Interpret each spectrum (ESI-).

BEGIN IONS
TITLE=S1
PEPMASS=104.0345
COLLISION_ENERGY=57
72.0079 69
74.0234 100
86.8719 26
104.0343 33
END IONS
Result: [M-H]- of C3H7NO3; a weak lead is SERINE, NC(CO)C(=O)O or something close to it. Retention time: 0.4 min.
Possible structures for C3H7NO3 [M-H]- (probability): SERINE, NC(CO)C(=O)O, p=0.37 | 2,3-dihydroxypropanamide, NC(=O)C(O)CO, p=0.08 | none of these, p=0.55
Peak assignments: 104.0343 C3H6NO3- precursor | 74.0234 C2H4NO2- (loss of CH2O) | 72.0079 C2H2NO2- (loss of CH4O)

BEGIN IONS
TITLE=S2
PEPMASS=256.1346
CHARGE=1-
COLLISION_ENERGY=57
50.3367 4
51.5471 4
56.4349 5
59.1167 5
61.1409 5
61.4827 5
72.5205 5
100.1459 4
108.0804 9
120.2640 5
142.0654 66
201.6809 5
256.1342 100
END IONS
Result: Ion formula probably C16H18NO2-. Retention time: 0.4 min.
Peak assignments: 256.1342 C16H18NO2- precursor | 142.0654 C10H8N- (loss of C6H10O2) | 108.0804 C7H10N- (loss of C9H8O2)

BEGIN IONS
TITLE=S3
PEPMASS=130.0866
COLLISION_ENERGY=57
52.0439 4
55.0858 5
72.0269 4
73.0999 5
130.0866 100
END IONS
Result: Ion formula probably C6H12NO2-. Retention time: 0.4 min.

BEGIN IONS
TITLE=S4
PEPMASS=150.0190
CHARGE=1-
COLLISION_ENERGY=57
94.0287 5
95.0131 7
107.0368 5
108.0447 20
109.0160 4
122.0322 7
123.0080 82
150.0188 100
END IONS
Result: Ion formula probably C7H4NO3-. Retention time: 0.4 min.
Possible structures for C7H5NO3 [M-H]- (probability): N-(3,6-dioxocyclohexa-1,4-dien-1-yl)formamide, O=CNC1=CC(=O)C=CC1=O, p=0.07 | 1,3-benzoxazole-4,7-diol, Oc1ccc(O)c2ocnc12, p=0.06 | O=CNC1=CC(=O)C(=O)C=C1 (in silico), p=0.05 | 1,3-benzoxazole-6,7-diol, Oc1ccc2ncoc2c1O, p=0.03 | none of these, p=0.79
Peak assignments: 150.0188 C7H4NO3- precursor | 95.0131 C5H3O2- (loss of C2HNO) | 94.0287 C5H4NO- (loss of C2O2)

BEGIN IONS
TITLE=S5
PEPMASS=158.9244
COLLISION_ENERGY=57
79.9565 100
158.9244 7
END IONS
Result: [M-H]- of CH4O3S3, probably (sulfodisulfanyl)methane, CSSS(=O)(=O)O. Retention time: 0.4 min.
Possible structures for CH4O3S3 [M-H]- (probability): (sulfodisulfanyl)methane, CSSS(=O)(=O)O, p=0.74 | none of these, p=0.26

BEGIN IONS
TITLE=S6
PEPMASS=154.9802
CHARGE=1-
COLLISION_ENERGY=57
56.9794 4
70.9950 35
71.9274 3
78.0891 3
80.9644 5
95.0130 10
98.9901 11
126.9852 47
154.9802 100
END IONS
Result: Ion C6H3O3S-, likely [M-H]- of C6H4O3S; structure open. Retention time: 0.4 min.
Possible structures for C6H4O3S [M-H]- (probability): 2-hydroxy-6-sulfanylcyclohexa-2,5-diene-1,4-dione, O=C1C=C(O)C(=O)C(S)=C1, p=0.19 | 2-hydroxy-3-sulfanylcyclohexa-2,5-diene-1,4-dione, O=C1C=CC(=O)C(S)=C1O, p=0.19 | thieno[3,2-b]furan-2,5-diol, Oc1cc2sc(O)cc2o1, p=0.04 | none of these, p=0.58
Peak assignments: 154.9802 C6H3O3S- precursor | 126.9852 C5H3O2S- (loss of CO) | 98.9901 C4H3OS- (loss of C2O2) | 95.0130 C5H3O2- (loss of COS) | 70.9950 C3H3S- (loss of C3O3) | 56.9794 C2HS- (loss of C4H2O3)

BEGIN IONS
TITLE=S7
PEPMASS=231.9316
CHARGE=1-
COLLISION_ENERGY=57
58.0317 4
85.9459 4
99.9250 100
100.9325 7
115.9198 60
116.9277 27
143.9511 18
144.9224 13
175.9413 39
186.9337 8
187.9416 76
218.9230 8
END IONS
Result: Likely inorganic or metal-containing ion. Retention time: 0.4 min.

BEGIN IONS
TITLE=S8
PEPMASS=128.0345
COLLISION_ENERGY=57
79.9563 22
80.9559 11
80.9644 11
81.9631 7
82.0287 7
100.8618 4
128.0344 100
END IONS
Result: Ion formula probably C5H6NO3-. Retention time: 0.4 min.

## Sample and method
MS platform: Thermo Q Exactive HF hybrid Orbitrap
Medium: Brain Heart Infusion
Treatment: Alprazolam
Dose: 20 µM
Material: bacterial growth medium
Run type: medium control
Project: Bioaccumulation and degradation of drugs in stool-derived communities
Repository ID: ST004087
